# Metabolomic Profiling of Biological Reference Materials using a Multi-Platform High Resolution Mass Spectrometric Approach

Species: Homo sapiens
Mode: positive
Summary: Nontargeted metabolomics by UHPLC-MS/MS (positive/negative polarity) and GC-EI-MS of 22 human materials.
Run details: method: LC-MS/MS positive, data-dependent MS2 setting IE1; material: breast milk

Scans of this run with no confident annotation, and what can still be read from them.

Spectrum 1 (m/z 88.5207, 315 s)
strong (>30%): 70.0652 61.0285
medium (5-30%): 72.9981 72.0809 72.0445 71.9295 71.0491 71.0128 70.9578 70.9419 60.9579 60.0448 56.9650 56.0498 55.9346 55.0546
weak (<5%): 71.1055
Unknown.

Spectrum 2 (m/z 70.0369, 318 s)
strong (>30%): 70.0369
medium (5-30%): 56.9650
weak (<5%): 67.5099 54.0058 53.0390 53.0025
Best ion formula, uncertain: C4H5O+. The selected precursor is its M+1 isotope peak.

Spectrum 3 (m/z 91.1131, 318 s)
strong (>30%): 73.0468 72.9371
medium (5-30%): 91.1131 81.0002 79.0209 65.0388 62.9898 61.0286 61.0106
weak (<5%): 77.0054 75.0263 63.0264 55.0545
No annotation.

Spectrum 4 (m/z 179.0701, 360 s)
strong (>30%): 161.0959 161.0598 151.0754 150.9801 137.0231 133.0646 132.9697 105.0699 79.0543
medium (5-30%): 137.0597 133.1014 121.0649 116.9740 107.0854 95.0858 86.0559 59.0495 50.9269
Mass differences fit H2O to 161.0598, CO to 151.0754, CH2O2 to 133.0646, C2H2O3 to 105.0699. Low-mass fragments fit 121.0649 C8H9O+, 107.0854 C8H11+, 105.0699 C8H9+, 95.0858 C7H11+, 79.0543 C6H7+, 59.0495 C3H7O+.

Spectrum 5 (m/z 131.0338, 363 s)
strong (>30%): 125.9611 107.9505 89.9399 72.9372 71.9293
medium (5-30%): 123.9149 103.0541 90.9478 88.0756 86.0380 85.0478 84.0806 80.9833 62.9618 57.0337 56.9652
Best ion formula, uncertain: C5H7O4+.

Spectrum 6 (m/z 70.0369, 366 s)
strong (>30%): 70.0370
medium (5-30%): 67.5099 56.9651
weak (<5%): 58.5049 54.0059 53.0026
Best ion formula, uncertain: C4H5O+. The selected precursor is its M+1 isotope peak.

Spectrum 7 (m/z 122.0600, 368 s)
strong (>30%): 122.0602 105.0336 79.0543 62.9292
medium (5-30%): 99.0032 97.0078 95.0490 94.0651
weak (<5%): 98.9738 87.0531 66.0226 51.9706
Tentatively Benzamide, NC(=O)c1ccccc1 or a related isomer (C7H7NO, [M+H]+). (p = 0.66).
Possible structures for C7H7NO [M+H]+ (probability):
- Benzamide, NC(=O)c1ccccc1, p=34%
- 4-azatricyclo[3.3.0.02,8]oct-6-en-3-one, O=C1NC2C=CC3C1C23, p=17%
- 2-azabicyclo[2.2.2]octa-5,7-dien-3-one, O=C1NC2C=CC1C=C2, p=7%
- 5-isocyanatocyclohexa-1,3-diene, O=C=NC1C=CC=CC1, p=3%
- other, p=39%
Peaks:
- 79.0543 = C6H7+ (loss of HNCO)
- 94.0651 = C6H8N+ (loss of CO)
- 95.0490 = C6H7O+ (loss of HCN)
- 105.0336 = C7H5O+ (loss of NH3)
- 122.0602 = C7H8NO+ precursor

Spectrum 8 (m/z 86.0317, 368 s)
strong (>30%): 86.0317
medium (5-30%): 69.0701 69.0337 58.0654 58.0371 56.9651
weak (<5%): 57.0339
Composition C4H5O2+; not identified further. The selected precursor is its M+1 isotope peak.

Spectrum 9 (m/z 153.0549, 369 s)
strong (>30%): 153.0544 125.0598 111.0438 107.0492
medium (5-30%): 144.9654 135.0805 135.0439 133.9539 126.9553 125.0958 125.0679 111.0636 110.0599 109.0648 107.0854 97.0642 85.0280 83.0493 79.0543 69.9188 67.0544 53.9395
Likely formula C8H8O3 ([M+H]+, ion C8H9O3+). (p = 0.89).
Possible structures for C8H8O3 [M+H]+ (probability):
- 6,8a-dihydro-4aH-pyrano[3,2-b]pyran-2-one, O=C1C=CC2OCC=CC2O1, p=6%
- CC1OC1C=C1C=CC(=O)O1 (in silico), p=6%
- 5-[(E)-4-hydroxybut-2-enylidene]furan-2-one, O=C1C=CC(=CC=CCO)O1, p=3%
- other, p=85%
Peaks:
- 67.0544 = C5H7+ (loss of C3H2O3)
- 79.0543 = C6H7+ (loss of C2H2O3)
- 83.0493 = C5H7O+ (loss of C3H2O2)
- 85.0280 = C4H5O2+ (loss of C4H4O)
- 97.0642 = C6H9O+ (loss of C2O2)
- 107.0492 = C7H7O+ (loss of CH2O2)
- 109.0648 = C7H9O+ (loss of CO2)
- 111.0438 = C6H7O2+ (loss of C2H2O)
- 125.0598 = C7H9O2+ (loss of CO)
- 135.0439 = C8H7O2+ (loss of H2O)
- 153.0544 = C8H9O3+ precursor

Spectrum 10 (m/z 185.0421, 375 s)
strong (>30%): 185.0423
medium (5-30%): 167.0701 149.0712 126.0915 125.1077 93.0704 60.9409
Best ion formula, uncertain: C6H10NaO5+. This ion alone may not settle the call.

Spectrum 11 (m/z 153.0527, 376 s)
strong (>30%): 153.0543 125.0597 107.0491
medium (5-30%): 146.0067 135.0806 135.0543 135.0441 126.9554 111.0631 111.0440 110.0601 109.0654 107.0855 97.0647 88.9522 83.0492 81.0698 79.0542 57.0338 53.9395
Low-mass fragments fit 125.0597 C7H9O2+, 111.0440 C6H7O2+, 107.0491 C7H7O+, 97.0647 C6H9O+, 83.0492 C5H7O+, 81.0698 C6H9+, 79.0542 C6H7+, 57.0338 C3H5O+.

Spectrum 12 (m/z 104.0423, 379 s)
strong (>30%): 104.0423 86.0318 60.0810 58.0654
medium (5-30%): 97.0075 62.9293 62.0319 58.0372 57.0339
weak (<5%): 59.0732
Best ion formula, uncertain: C4H7O3+. The selected precursor is its M+1 isotope peak.

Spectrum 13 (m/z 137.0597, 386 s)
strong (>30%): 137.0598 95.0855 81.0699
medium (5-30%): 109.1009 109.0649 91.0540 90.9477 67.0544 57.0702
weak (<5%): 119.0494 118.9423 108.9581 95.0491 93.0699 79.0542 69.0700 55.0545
Composition C8H9O2+; not identified further.

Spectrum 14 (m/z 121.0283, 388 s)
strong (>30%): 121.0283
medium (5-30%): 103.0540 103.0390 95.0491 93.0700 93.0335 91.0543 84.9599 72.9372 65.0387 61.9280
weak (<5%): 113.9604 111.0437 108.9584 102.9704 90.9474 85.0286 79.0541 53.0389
Composition C7H5O2+; not identified further.

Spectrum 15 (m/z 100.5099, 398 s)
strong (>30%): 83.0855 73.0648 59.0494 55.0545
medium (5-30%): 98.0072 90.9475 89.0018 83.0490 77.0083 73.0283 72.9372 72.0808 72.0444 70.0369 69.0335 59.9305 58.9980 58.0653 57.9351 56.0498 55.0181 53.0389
Unassigned.
